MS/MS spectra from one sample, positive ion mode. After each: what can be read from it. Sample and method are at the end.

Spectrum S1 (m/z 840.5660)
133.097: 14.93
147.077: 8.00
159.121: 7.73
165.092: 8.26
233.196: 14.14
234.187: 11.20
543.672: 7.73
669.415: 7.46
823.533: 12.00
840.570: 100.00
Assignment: Ion formula probably C42H82NO15+. This scan alone may not settle the call. Eluted at 8.3 min.

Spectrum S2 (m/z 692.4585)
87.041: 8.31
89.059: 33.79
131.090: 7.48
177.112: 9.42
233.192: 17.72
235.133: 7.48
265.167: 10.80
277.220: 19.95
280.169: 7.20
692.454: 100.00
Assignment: Ion formula probably C36H67O12+. The selected precursor is its M+1 isotope peak. Eluted at 8.3 min.

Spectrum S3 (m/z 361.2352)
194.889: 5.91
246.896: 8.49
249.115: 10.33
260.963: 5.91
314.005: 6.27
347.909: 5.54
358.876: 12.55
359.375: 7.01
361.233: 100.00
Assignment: Ion formula probably C22H33O4+. This scan alone may not settle the call. Eluted at 8.3 min.

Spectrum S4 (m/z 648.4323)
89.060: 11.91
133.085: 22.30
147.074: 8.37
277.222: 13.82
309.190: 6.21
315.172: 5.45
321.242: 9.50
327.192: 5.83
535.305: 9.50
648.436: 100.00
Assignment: Ion formula probably C34H63O11+. The selected precursor is its M+1 isotope peak. Estimated probability 0.80. Eluted at 8.3 min.

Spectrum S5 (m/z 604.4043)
89.060: 5.97 C4H9O2+
121.065: 7.42 C8H9O+
133.085: 13.75 C6H13O3+
177.114: 12.12
233.188: 7.51 C16H25O+
234.196: 6.24
277.216: 22.51 C18H29O2+
491.292: 7.42
559.389: 6.42
604.406: 100.00 precursor
Assignment: Ion formula probably C28H62NO10S+. This spectrum alone may not be enough to confirm it. Estimated probability 0.67. Eluted at 8.3 min.

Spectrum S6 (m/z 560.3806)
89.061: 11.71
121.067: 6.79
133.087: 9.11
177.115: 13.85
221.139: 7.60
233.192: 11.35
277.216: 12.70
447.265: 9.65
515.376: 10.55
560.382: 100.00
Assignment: Ion formula probably C29H54NO9+. This scan alone may not settle the call. Eluted at 8.4 min.

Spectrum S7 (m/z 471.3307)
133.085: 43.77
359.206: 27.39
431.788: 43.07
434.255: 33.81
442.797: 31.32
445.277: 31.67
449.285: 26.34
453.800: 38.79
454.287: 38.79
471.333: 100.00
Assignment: Ion formula probably C26H47O7+. This scan alone may not settle the call. Some main peaks are unassigned, so the spectrum may be mixed. Eluted at 8.5 min.

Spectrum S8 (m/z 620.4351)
89.061: 8.17 C4H9O2+
121.066: 10.21 C8H9O+
133.084: 18.25 C6H13O3+
147.079: 5.04 C10H11O+
165.093: 10.75
233.193: 15.38
277.218: 13.13
603.405: 25.46 C32H59O10+ (NH3 lost)
604.415: 5.99
620.437: 100.00 precursor
Assignment: [M+NH4]+ of C32H58O10; best candidate, uncertain: Igepal CA, CC(C)(C)CC(C)(C)c1ccc(OCCOCCOCCOCCOCCOCCOCCOCCOCCO)cc1. Class: Benzene and substituted derivatives. Estimated probability 0.55. Eluted at 8.5 min.
Candidates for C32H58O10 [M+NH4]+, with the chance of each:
Igepal CA, CC(C)(C)CC(C)(C)c1ccc(OCCOCCOCCOCCOCCOCCOCCOCCOCCO)cc1 55%
CCCCCCCCc1ccc(OCCOCCOCCOCCOCCOCCOCCOCCOCCO)cc1 13%
something else 32%

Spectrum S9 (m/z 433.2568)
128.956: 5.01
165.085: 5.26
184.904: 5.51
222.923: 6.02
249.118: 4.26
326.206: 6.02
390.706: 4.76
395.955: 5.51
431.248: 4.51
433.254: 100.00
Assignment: The ion is C23H38NaO6+. Another ion of the same compound would help confirm this. Eluted at 8.5 min.

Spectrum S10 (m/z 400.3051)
89.057: 12.34
121.065: 12.34 C8H9O+
165.092: 13.12 C10H13O2+
271.152: 100.00 C14H23O5+
272.159: 12.34
277.215: 11.55
365.711: 12.60
383.279: 91.36 C22H39O5+ (NH3 lost)
384.279: 41.99
400.303: 37.01 precursor
Assignment: [M+NH4]+ of C22H38O5; best candidate, uncertain: Triton X-45(n=4), CC(C)(C)CC(C)(C)c1ccc(OCCOCCOCCOCCO)cc1. Class: Benzene and substituted derivatives. This scan alone may not settle the call. Estimated probability 0.52. Eluted at 8.5 min.
Candidates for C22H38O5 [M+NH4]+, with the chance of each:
Triton X-45(n=4), CC(C)(C)CC(C)(C)c1ccc(OCCOCCOCCOCCO)cc1 52%
something else 48%

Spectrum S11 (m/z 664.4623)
89.059: 8.25 C4H9O2+
133.086: 5.29 C6H13O3+
165.091: 2.26 C10H13O2+
177.109: 3.45
233.190: 8.42 C16H25O+
277.215: 9.52 C18H29O2+
321.241: 3.52 C20H33O3+
647.435: 18.97 C34H63O11+ (NH3 lost)
648.449: 6.35
664.465: 100.00 precursor
Assignment: [M+NH4]+ of C34H62O11; best candidate, uncertain: Oxtoxynol-10, CC(C)(C)CC(C)(C)c1ccc(OCCOCCOCCOCCOCCOCCOCCOCCOCCOCCO)cc1. Class: Benzene and substituted derivatives. Estimated probability 0.57. Eluted at 8.6 min.
Candidates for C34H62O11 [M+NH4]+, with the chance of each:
Oxtoxynol-10, CC(C)(C)CC(C)(C)c1ccc(OCCOCCOCCOCCOCCOCCOCCOCCOCCOCCO)cc1 57%
CCCCCCCCc1ccc(OCCOCCOCCOCCOCCOCCOCCOCCOCCOCCO)cc1 10%
CCCCCC(C)(C)c1ccc(OCCOCCOCCOCCOCCOCCOCCOCCOCCOCCO)cc1 4%
something else 29%

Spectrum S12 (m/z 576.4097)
89.059: 5.64 C4H9O2+
133.088: 10.71
165.090: 7.48 C10H13O2+
177.110: 7.79 C8H17O4+
233.191: 7.29 C16H25O+
277.217: 10.27 C18H29O2+
447.262: 5.45
559.384: 26.29 C30H55O9+ (NH3 lost)
560.385: 5.32
576.412: 100.00 precursor
Assignment: The ion is C30H58NO9+. Class: Benzene and substituted derivatives. This scan alone may not settle the call. Estimated probability 0.98. Eluted at 8.6 min.

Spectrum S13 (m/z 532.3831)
89.060: 12.13
121.065: 9.64 C8H9O+
133.088: 5.30
165.089: 9.23 C10H13O2+
233.189: 18.31 C16H25O+
277.218: 8.19 C18H29O2+
403.243: 4.90
515.358: 34.62 C28H51O8+ (NH3 lost)
517.372: 5.46
532.385: 100.00 precursor
Assignment: [M+NH4]+ of C28H50O8, probably CC(C)(C)CC(C)(C)c1ccc(OCCOCCOCCOCCOCCOCCOCCO)cc1. Class: Benzene and substituted derivatives. Estimated probability 0.71. Eluted at 8.7 min.
Candidates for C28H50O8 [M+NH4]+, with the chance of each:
CC(C)(C)CC(C)(C)c1ccc(OCCOCCOCCOCCOCCOCCOCCO)cc1 71%
CCCCCC(C)(C)c1ccc(OCCOCCOCCOCCOCCOCCOCCO)cc1 4%
something else 25%

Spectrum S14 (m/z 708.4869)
89.056: 16.43
121.064: 8.87 C8H9O+
133.087: 13.29 C6H13O3+
177.114: 14.21
209.117: 7.17 C12H17O3+
233.192: 14.60
277.217: 14.87 C18H29O2+
278.213: 6.52 C17H28NO2+
691.460: 13.95 C36H67O12+ (NH3 lost)
708.488: 100.00 precursor
Assignment: The ion is C36H70NO12+. This scan alone may not settle the call. Estimated probability 0.93. Eluted at 8.7 min.

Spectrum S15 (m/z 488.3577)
89.059: 12.78
133.085: 7.61
233.190: 7.15 C16H25O+
277.217: 5.55
359.209: 30.05
360.214: 5.55
471.333: 72.75 C26H47O7+ (NH3 lost)
472.339: 18.64
473.334: 8.29
488.358: 100.00 precursor
Assignment: [M+NH4]+ of C26H46O7, probably CC(C)(C)CC(C)(C)c1ccc(OCCOCCOCCOCCOCCOCCO)cc1. Class: Benzene and substituted derivatives. Estimated probability 0.76. Eluted at 8.7 min.
Candidates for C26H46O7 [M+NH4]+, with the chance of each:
CC(C)(C)CC(C)(C)c1ccc(OCCOCCOCCOCCOCCOCCO)cc1 76%
something else 24%

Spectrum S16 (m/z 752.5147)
89.060: 41.67 C4H9O2+
121.064: 12.21 C8H9O+
131.066: 7.90
133.086: 18.82 C6H13O3+
147.080: 13.65 C10H11O+
149.098: 5.75
233.189: 21.56 C16H25O+
277.209: 12.93
735.486: 11.21 C38H71O13+ (NH3 lost)
752.518: 100.00 precursor
Assignment: Ion formula probably C38H74NO13+. Estimated probability 0.81. Eluted at 8.7 min.
Candidates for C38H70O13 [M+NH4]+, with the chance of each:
CCCCCCCCc1ccc(OCCOCCOCCOCCOCCOCCOCCOCCOCCOCCOCCOCCO)cc1 14%
CC(C)(C)CC(C)(C)c1ccc(OCCOCCOCCOCCOCCOCCOCCOCCOCCOCCOCCOCCO)cc1 3%
something else 83%

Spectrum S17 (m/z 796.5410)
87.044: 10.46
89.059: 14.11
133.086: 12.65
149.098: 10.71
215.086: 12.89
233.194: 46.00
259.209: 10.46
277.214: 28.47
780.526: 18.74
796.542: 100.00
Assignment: Ion formula probably C40H78NO14+. This scan alone may not settle the call. Eluted at 8.7 min.

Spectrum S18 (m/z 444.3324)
89.061: 8.86
121.066: 15.15
133.087: 10.53
165.097: 15.01
315.181: 40.06 C16H27O6+
316.183: 15.78
427.306: 100.00 C24H43O6+ (NH3 lost)
428.305: 27.34
442.795: 8.09
444.334: 73.93 precursor
Assignment: [M+NH4]+ of C24H42O6, probably CC(C)(C)CC(C)(C)c1ccc(OCCOCCOCCOCCOCCO)cc1. Class: Benzene and substituted derivatives. This scan alone may not settle the call. Estimated probability 0.72. Eluted at 8.8 min.
Candidates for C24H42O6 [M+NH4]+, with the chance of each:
CC(C)(C)CC(C)(C)c1ccc(OCCOCCOCCOCCOCCO)cc1 72%
something else 28%

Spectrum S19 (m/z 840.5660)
89.059: 8.11 C4H9O2+
133.052: 2.99
133.085: 12.94 C6H13O3+
147.081: 9.75 C10H11O+
233.190: 6.76 C16H25O+
277.219: 4.05
596.956: 3.19
823.533: 2.99 C42H79O15+ (NH3 lost)
824.569: 2.90
840.569: 100.00 precursor
Assignment: Ion formula probably C42H82NO15+. This spectrum alone may not be enough to confirm it. Estimated probability 0.67. Eluted at 8.9 min.

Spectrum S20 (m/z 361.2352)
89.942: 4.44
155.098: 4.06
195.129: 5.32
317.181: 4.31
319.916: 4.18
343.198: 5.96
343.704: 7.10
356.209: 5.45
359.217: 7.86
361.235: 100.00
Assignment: Ion formula probably C22H33O4+. This scan alone may not settle the call. Eluted at 8.9 min.

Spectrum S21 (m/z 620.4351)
89.059: 18.93 C4H9O2+
121.069: 5.18
133.085: 9.55 C6H13O3+
134.093: 5.02
233.190: 18.60 C16H25O+
234.202: 5.84
277.218: 15.64 C18H29O2+
603.409: 15.39 C32H59O10+ (NH3 lost)
604.406: 7.08 C31H58NO10+ (CH4 lost)
620.436: 100.00 precursor
Assignment: Ion formula probably C32H62NO10+. Estimated probability 0.58. Eluted at 8.9 min.

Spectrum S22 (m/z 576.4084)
89.056: 7.32
121.066: 4.52
133.087: 16.19
165.090: 5.66 C10H13O2+
233.190: 9.67 C16H25O+
277.216: 15.27 C18H29O2+
278.217: 4.69
559.381: 29.00 C30H55O9+ (NH3 lost)
560.392: 8.87
576.411: 100.00 precursor
Assignment: The ion is C30H58NO9+. This scan alone may not settle the call. Estimated probability 0.97. Eluted at 9.1 min.

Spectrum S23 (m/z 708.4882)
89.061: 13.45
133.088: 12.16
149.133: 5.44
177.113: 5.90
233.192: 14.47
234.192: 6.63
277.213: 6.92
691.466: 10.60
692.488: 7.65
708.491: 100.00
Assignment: Ion formula probably C36H70NO12+. Eluted at 9.2 min.

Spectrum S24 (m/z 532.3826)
89.060: 4.14
121.064: 5.63 C8H9O+
133.087: 5.93
177.111: 6.43
233.192: 6.53
277.220: 9.48
403.232: 7.23 C20H35O8+
515.359: 36.69 C28H51O8+ (NH3 lost)
516.357: 9.05
532.384: 100.00 precursor
Assignment: [M+NH4]+ of C28H50O8, probably CC(C)(C)CC(C)(C)c1ccc(OCCOCCOCCOCCOCCOCCOCCO)cc1. Class: Benzene and substituted derivatives. Estimated probability 0.74. Eluted at 9.2 min.
Candidates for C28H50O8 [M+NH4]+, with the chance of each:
CC(C)(C)CC(C)(C)c1ccc(OCCOCCOCCOCCOCCOCCOCCO)cc1 74%
CCCCCC(C)(C)c1ccc(OCCOCCOCCOCCOCCOCCOCCO)cc1 4%
something else 22%

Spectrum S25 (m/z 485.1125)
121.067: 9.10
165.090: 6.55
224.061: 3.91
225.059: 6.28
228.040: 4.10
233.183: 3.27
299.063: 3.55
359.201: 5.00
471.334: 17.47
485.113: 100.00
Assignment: Ion formula probably C23H21F3N2NaO3S+. Another ion of the same compound would help confirm this. Estimated probability 0.76. Eluted at 9.2 min.

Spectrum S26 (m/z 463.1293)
167.057: 27.78
223.064: 100.00 C14H8FN2+
225.043: 38.60
283.032: 28.08
297.089: 32.74
299.060: 21.64
300.060: 17.54
355.075: 19.89 C21H14F3S+
356.068: 11.99
371.099: 26.32
Assignment: Ion formula probably C23H22F3N2O3S+. Estimated probability 0.86. Eluted at 9.2 min.

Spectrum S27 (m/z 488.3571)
89.058: 13.54
133.087: 35.69
209.115: 11.51 C12H17O3+
277.213: 25.22
359.203: 25.56 C18H31O7+
471.331: 70.90 C26H47O7+ (NH3 lost)
472.335: 17.93
485.109: 18.27
486.113: 43.99
488.359: 100.00 precursor
Assignment: [M+NH4]+ of C26H46O7, probably CC(C)(C)CC(C)(C)c1ccc(OCCOCCOCCOCCOCCOCCO)cc1. Class: Benzene and substituted derivatives. Estimated probability 0.73. Eluted at 9.2 min.
Candidates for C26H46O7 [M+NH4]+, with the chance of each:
CC(C)(C)CC(C)(C)c1ccc(OCCOCCOCCOCCOCCOCCO)cc1 73%
something else 27%

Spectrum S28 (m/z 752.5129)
89.059: 26.25 C4H9O2+
133.081: 8.86
147.079: 7.80 C10H11O+
177.113: 19.68 C8H17O4+
233.190: 37.77 C16H25O+
234.193: 11.52
263.151: 8.69
277.217: 10.46 C18H29O2+
735.489: 20.57 C38H71O13+ (NH3 lost)
752.510: 100.00 precursor
Assignment: Ion formula probably C38H74NO13+. Estimated probability 0.59. Eluted at 9.2 min.
Candidates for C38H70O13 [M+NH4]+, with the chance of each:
CCCCCCCCc1ccc(OCCOCCOCCOCCOCCOCCOCCOCCOCCOCCOCCOCCO)cc1 6%
CC(C)(C)CC(C)(C)c1ccc(OCCOCCOCCOCCOCCOCCOCCOCCOCCOCCOCCOCCO)cc1 6%
something else 88%

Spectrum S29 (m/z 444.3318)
89.058: 7.34
121.064: 16.76 C8H9O+
133.086: 19.38
165.094: 8.45
277.213: 9.69
315.179: 44.31 C16H27O6+
316.187: 15.65
427.307: 91.55 C24H43O6+ (NH3 lost)
428.310: 22.99
444.332: 100.00 precursor
Assignment: [M+NH4]+ of C24H42O6, probably CC(C)(C)CC(C)(C)c1ccc(OCCOCCOCCOCCOCCO)cc1. Class: Benzene and substituted derivatives. Estimated probability 0.73. Eluted at 9.3 min.
Candidates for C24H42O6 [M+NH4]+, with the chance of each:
CC(C)(C)CC(C)(C)c1ccc(OCCOCCOCCOCCOCCO)cc1 73%
CCCCCC(C)(C)c1ccc(OCCOCCOCCOCCOCCO)cc1 5%
something else 22%

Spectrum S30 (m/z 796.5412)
89.060: 10.32 C4H9O2+
121.067: 5.62
133.090: 4.29
177.115: 4.96
209.113: 3.80
233.186: 10.74
277.216: 9.74 C18H29O2+
779.518: 8.59 C40H75O14+ (NH3 lost)
780.516: 6.85
796.541: 100.00 precursor
Assignment: Ion formula probably C40H78NO14+. Estimated probability 0.59. Eluted at 9.3 min.
Candidates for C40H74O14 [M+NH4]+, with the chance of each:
CCCCCCCCc1ccc(OCCOCCOCCOCCOCCOCCOCCOCCOCCOCCOCCOCCOCCO)cc1 10%
Triton X-100.13, CC(C)(C)CC(C)(C)c1ccc(OCCOCCOCCOCCOCCOCCOCCOCCOCCOCCOCCOCCOCCO)cc1 9%
something else 81%

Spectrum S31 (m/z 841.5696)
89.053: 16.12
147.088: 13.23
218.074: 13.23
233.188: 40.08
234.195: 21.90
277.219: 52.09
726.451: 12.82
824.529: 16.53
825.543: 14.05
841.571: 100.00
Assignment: Ion formula probably C42H82NO15+. The selected precursor is its M+1 isotope peak. Estimated probability 0.77. Eluted at 9.3 min.

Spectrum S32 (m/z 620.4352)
89.060: 7.64 C4H9O2+
121.069: 3.90
133.087: 7.50
165.093: 3.75
177.112: 5.57 C8H17O4+
233.190: 11.51 C16H25O+
277.217: 10.24 C18H29O2+
603.406: 23.30 C32H59O10+ (NH3 lost)
604.423: 7.12
620.437: 100.00 precursor
Assignment: Ion formula probably C32H62NO10+. Class: Phenol ethers. Estimated probability 0.83. Eluted at 9.4 min.

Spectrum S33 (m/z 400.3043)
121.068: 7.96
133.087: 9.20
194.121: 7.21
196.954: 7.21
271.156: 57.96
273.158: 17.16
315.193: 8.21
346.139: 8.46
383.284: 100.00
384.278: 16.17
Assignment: The ion is C22H42NO5+. This scan alone may not settle the call. Eluted at 9.5 min.

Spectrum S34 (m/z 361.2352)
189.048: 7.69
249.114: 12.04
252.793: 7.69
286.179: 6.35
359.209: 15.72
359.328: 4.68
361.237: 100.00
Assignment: Ion formula probably C20H34NaO4+. Another ion of the same compound would help confirm this. Eluted at 9.5 min.

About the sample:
Organism or sample type: Citrus sinensis
MS platform: maXis 4G
Sample: extract: ethanol (100%); material: leaf
Dataset: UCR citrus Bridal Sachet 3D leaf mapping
